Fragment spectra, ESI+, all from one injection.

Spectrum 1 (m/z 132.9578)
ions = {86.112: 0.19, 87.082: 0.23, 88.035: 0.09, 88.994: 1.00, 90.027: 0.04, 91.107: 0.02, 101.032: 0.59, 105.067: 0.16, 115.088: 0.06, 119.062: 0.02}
Likely inorganic or metal-containing ion. This scan alone may not settle the call. Confidence 0.64. Observed at 517 s.

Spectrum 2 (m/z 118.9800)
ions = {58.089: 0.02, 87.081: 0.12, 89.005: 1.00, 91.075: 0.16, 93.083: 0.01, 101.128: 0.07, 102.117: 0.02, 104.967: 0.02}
Likely inorganic or metal-containing ion. This scan alone may not settle the call. Confidence 0.78. Observed at 514 s.

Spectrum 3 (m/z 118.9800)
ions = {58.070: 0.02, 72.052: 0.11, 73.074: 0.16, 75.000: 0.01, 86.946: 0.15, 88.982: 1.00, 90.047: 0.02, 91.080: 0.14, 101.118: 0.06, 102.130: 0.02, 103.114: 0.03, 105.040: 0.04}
Likely inorganic or metal-containing ion. Confidence 0.80. Observed at 512 s.

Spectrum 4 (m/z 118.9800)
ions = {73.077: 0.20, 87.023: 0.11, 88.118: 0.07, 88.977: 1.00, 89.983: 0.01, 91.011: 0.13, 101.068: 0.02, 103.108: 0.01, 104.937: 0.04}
Likely inorganic or metal-containing ion. This scan alone may not settle the call. Confidence 0.78. Observed at 515 s.

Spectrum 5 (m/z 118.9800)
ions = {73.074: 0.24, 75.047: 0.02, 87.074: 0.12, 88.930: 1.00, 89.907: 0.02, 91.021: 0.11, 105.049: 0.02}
Likely inorganic or metal-containing ion. This scan alone may not settle the call. Confidence 0.78. Observed at 517 s.

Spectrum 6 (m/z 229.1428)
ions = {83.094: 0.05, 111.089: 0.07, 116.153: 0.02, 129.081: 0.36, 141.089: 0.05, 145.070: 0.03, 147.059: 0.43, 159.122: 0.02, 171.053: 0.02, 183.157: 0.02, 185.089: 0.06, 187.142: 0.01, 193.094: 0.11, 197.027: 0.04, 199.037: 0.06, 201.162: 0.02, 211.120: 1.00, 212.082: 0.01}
Ion formula probably C12H21O4+. This scan alone may not settle the call. Much of the strong signal is not assigned to this ion. Observed at 517 s.

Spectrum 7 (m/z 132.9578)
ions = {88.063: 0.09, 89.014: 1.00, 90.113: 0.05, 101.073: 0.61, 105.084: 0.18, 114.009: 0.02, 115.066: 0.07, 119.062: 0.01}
Likely inorganic or metal-containing ion. This scan alone may not settle the call. Confidence 0.65. Observed at 513 s.

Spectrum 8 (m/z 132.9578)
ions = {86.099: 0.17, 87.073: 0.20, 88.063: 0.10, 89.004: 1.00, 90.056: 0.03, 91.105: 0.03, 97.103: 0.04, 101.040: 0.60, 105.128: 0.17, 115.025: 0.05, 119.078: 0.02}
Likely inorganic or metal-containing ion. This scan alone may not settle the call. Confidence 0.70. Observed at 516 s.

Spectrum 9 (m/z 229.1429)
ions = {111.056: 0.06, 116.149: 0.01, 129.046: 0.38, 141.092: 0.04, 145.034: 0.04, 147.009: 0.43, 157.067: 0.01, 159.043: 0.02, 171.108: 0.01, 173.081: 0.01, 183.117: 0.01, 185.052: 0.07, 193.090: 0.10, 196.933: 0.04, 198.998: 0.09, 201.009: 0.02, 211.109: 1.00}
Ion formula probably C12H21O4+. This scan alone may not settle the call. Much of the strong signal is not assigned to this ion. Observed at 516 s.

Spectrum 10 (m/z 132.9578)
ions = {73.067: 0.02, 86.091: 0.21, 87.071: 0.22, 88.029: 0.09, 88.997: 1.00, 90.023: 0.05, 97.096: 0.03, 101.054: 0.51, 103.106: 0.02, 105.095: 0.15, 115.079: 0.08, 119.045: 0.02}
Likely inorganic or metal-containing ion. This scan alone may not settle the call. Confidence 0.66. Observed at 514 s.

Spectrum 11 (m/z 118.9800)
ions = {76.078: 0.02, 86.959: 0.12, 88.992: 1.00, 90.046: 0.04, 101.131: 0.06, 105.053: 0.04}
Likely inorganic or metal-containing ion. This scan alone may not settle the call. Confidence 0.78. Observed at 513 s.

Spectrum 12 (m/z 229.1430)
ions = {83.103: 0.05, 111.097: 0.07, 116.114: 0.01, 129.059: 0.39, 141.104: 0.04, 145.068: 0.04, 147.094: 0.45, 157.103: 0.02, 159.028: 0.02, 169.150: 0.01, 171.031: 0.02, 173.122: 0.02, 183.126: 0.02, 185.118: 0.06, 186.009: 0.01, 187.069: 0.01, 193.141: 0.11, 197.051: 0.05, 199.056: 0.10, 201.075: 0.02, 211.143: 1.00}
Ion formula probably C12H21O4+. This scan alone may not settle the call. Much of the strong signal is not assigned to this ion. Observed at 514 s.

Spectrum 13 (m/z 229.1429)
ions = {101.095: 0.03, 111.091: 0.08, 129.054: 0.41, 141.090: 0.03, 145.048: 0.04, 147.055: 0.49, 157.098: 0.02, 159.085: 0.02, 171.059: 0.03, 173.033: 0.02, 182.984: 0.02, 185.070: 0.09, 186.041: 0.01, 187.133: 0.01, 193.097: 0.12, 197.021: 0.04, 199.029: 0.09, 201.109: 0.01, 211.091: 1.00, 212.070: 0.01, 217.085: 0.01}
Composition C12H21O4+; not identified further. This scan alone may not settle the call. Much of the strong signal is not assigned to this ion. Observed at 512 s.

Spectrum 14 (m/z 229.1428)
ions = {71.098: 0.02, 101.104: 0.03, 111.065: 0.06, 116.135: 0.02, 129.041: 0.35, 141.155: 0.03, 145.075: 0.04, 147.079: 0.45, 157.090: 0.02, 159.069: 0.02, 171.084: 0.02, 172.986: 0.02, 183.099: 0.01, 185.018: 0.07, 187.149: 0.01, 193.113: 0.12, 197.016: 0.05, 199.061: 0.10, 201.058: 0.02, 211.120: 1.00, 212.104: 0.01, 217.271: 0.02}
Ion formula probably C12H21O4+. This scan alone may not settle the call. Much of the strong signal is not assigned to this ion. Observed at 513 s.

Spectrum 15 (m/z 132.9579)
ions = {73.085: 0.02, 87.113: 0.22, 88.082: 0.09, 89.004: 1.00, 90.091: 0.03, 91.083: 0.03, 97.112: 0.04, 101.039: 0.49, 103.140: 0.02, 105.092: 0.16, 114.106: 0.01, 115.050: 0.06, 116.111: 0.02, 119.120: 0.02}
Likely inorganic or metal-containing ion. This scan alone may not settle the call. Confidence 0.67. Observed at 515 s.

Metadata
Organism or sample type: Homo sapiens
Mass spectrometer: LTQ Orbitrap Velos (Thermo Scientific)
Run details: material: maternal plasma
Study: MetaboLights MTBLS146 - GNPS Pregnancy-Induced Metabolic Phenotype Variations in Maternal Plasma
